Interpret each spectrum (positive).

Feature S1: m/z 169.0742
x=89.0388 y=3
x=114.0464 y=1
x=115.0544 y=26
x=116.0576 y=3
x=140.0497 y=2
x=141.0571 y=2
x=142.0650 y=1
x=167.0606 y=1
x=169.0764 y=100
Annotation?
By mass alone: 142.0650 C10H8N+, 115.0544 C9H7+, 89.0388 C7H5+. RT 7.6 min.

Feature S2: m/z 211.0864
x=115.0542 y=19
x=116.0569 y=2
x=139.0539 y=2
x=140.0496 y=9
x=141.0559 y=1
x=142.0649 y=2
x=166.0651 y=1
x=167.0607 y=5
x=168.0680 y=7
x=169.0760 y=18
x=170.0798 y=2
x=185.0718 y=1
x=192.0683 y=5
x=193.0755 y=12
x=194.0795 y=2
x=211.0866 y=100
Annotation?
[M+H]+ of C13H10N2O; a weak lead is 1-acetyl beta carboline, CC(=O)c1nccc2c1[nH]c1ccccc12 or something close to it. Estimated probability 0.58. RT 12.1 min.
Possible structures for C13H10N2O [M+H]+ (probability): 1-acetyl beta carboline, CC(=O)c1nccc2c1[nH]c1ccccc12: 48%; 1-(1H-perimidin-2-yl)ethanone, CC(=O)C1=Nc2cccc3cccc(c23)N1: 6%; 1-(9H-pyrido[3,4-b]indol-4-yl)ethanone, CC(=O)c1cncc2[nH]c3ccccc3c12: 3%; none of these: 43%
Peak formulas, by exact mass: 211.0866: C13H11N2O+ (precursor); 193.0755: C13H9N2+ loss of H2O; 192.0683: C13H8N2+•; 185.0718: C11H9N2O+ loss of C2H2; 169.0760: C11H9N2+ loss of C2H2O; 168.0680: C11H8N2+•; 167.0607: C11H7N2+ loss of C2H4O; 166.0651: C12H8N+ loss of CH3NO; 142.0649: C10H8N+ loss of C3H3NO; 140.0496: C10H6N+ loss of C3H5NO; 139.0539: C11H7+ loss of C2H4N2O; 115.0542: C9H7+ loss of C4H4N2O

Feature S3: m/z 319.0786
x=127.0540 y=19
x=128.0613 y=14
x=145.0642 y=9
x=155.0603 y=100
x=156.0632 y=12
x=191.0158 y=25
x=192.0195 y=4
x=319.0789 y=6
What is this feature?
Best ion formula, uncertain: C20H15O2S+. Some main peaks are unassigned, so the spectrum may be mixed. RT 15.7 min.

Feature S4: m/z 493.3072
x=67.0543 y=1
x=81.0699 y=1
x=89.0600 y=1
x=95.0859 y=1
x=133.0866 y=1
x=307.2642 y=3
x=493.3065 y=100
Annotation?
Best ion formula, uncertain: C30H41N2O4+. A better scan would help confirm this. Estimated probability 0.72. RT 18.9 min.
Peak formulas, by exact mass: 493.3065: C30H41N2O4+ (precursor); 307.2642: C20H35O2+; 95.0859: C7H11+; 81.0699: C6H9+; 67.0543: C5H7+

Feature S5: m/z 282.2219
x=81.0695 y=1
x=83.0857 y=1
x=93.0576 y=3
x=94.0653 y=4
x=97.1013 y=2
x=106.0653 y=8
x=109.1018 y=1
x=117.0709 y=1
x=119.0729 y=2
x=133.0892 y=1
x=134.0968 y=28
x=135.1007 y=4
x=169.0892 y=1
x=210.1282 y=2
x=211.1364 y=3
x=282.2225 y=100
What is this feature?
Tentatively N-phenyl-4-(2,4,4-trimethylpentan-2-yl)aniline, CC(C)(C)CC(C)(C)c1ccc(Nc2ccccc2)cc1 (C20H27N, [M+H]+). Likely class: Benzene and substituted derivatives. Estimated probability 0.55. RT 19.0 min.
Possible structures for C20H27N [M+H]+ (probability): N-phenyl-4-(2,4,4-trimethylpentan-2-yl)aniline, CC(C)(C)CC(C)(C)c1ccc(Nc2ccccc2)cc1: 55%; DBDPA, CC(C)(C)c1ccc(Nc2ccc(C(C)(C)C)cc2)cc1: 10%; 4-(2-methylheptan-2-yl)-N-phenylaniline, CCCCCC(C)(C)c1ccc(Nc2ccccc2)cc1: 6%; none of these: 29%
Peak formulas, by exact mass: 282.2225: C20H28N+ (precursor); 211.1364: C15H17N+•; 210.1282: C15H16N+ loss of C5H12; 134.0968: C9H12N+; 109.1018: C8H13+; 106.0653: C7H8N+; 97.1013: C7H13+; 94.0653: C6H8N+; 81.0695: C6H9+

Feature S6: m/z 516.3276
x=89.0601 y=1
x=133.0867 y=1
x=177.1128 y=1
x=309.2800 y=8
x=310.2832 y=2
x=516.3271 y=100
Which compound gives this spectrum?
By mass alone: 133.0867 C6H13O3+, 89.0601 C4H9O2+. RT 20.0 min.

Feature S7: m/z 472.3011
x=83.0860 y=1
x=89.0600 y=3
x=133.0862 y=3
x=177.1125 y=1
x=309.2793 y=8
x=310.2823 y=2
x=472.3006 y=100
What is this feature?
By mass alone: 89.0600 C4H9O2+, 83.0860 C6H11+. RT 20.0 min.

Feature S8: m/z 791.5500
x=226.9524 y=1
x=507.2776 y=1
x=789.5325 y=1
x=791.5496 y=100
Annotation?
Composition C40H80NaO13+; not identified further. This ion alone may not settle the call. RT 21.2 min.

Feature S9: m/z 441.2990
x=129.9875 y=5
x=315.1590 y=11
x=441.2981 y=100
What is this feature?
Composition C26H42NaO4+; not identified further. A better scan would help confirm this. RT 21.6 min.

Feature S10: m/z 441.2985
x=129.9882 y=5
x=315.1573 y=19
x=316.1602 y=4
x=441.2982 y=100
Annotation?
Ion C26H42NaO4+, likely [M+Na]+ of C26H42O4; structure open. Estimated probability 0.77. RT 21.6 min.
Possible structures for C26H42O4 [M+Na]+ (probability): Diisononyl phthalate, CC(C)CCCCCCOC(=O)c1ccccc1C(=O)OCCCCCCC(C)C: 30%; bis(2,5-dimethylheptyl) benzene-1,2-dicarboxylate, CCC(C)CCC(C)COC(=O)c1ccccc1C(=O)OCC(C)CCC(C)CC: 9%; bis(2-ethylheptyl) benzene-1,2-dicarboxylate, CCCCCC(CC)COC(=O)c1ccccc1C(=O)OCC(CC)CCCCC: 7%; bis(2-methyloctyl) benzene-1,2-dicarboxylate, CCCCCCC(C)COC(=O)c1ccccc1C(=O)OCC(C)CCCCCC: 6%; CCC(C)CCCCCOC(=O)c1ccccc1C(=O)OCC(C)CCC(C)CC: 5%; none of these: 43%
Peak formulas, by exact mass: 441.2982: C26H42NaO4+ (precursor); 315.1573: C17H24NaO4+

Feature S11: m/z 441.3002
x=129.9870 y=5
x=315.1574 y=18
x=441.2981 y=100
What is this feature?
Ion C26H42NaO4+, likely [M+Na]+ of C26H42O4; structure open. A better scan would help confirm this. Estimated probability 0.72. RT 21.6 min.
Possible structures for C26H42O4 [M+Na]+ (probability): Diisononyl phthalate, CC(C)CCCCCCOC(=O)c1ccccc1C(=O)OCCCCCCC(C)C: 26%; bis(2,5-dimethylheptyl) benzene-1,2-dicarboxylate, CCC(C)CCC(C)COC(=O)c1ccccc1C(=O)OCC(C)CCC(C)CC: 7%; bis(2-ethylheptyl) benzene-1,2-dicarboxylate, CCCCCC(CC)COC(=O)c1ccccc1C(=O)OCC(CC)CCCCC: 6%; bis(2-methyloctyl) benzene-1,2-dicarboxylate, CCCCCCC(C)COC(=O)c1ccccc1C(=O)OCC(C)CCCCCC: 5%; CCC(C)CCCCCOC(=O)c1ccccc1C(=O)OCC(C)CCC(C)CC: 4%; none of these: 52%
Peak formulas, by exact mass: 441.2981: C26H42NaO4+ (precursor); 315.1574: C17H24NaO4+

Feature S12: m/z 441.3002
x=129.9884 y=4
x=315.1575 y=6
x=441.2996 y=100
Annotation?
[M+Na]+ of C26H42O4; a weak lead is Diisononyl phthalate, CC(C)CCCCCCOC(=O)c1ccccc1C(=O)OCCCCCCC(C)C or something close to it. A better scan would help confirm this. Estimated probability 0.57. RT 21.9 min.
Possible structures for C26H42O4 [M+Na]+ (probability): Diisononyl phthalate, CC(C)CCCCCCOC(=O)c1ccccc1C(=O)OCCCCCCC(C)C: 57%; Bis(3,5,5-trimethylhexyl) phthalate, CC(CCOC(=O)c1ccccc1C(=O)OCCC(C)CC(C)(C)C)CC(C)(C)C: 7%; Dinonyl phthalate, CCCCCCCCCOC(=O)c1ccccc1C(=O)OCCCCCCCCC: 4%; Di(2,6-dimethyl-4-heptyl) phthalate, CC(C)CC(CC(C)C)OC(=O)c1ccccc1C(=O)OC(CC(C)C)CC(C)C: 3%; none of these: 29%
Peak formulas, by exact mass: 441.2996: C26H42NaO4+ (precursor); 315.1575: C17H24NaO4+

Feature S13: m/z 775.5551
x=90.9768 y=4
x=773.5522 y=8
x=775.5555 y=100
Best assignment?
Best ion formula, uncertain: C40H80NaO12+. This ion alone may not settle the call. RT 22.4 min.

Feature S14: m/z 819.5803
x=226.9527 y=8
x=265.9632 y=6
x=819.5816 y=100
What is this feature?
Best ion formula, uncertain: C42H84NaO13+. This ion alone may not settle the call. RT 22.5 min.

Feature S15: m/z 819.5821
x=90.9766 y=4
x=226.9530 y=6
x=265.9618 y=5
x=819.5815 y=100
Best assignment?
Best ion formula, uncertain: C42H84NaO13+. This ion alone may not settle the call. RT 22.5 min.

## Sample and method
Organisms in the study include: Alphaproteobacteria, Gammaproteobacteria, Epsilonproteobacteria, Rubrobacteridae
Acquired on: maXis
Study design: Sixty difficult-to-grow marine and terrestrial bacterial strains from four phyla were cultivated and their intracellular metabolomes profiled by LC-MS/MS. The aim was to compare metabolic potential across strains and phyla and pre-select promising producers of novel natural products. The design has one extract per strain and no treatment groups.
This injection: material: bacterial cells; extract: acetone extract of biomass; method: C18 reversed phase, positive ESI, maXis QToF
Project: A metabolomics toolbox to assess and compare the metabolic potential of unexplored recalcitrant bacteria
Accession: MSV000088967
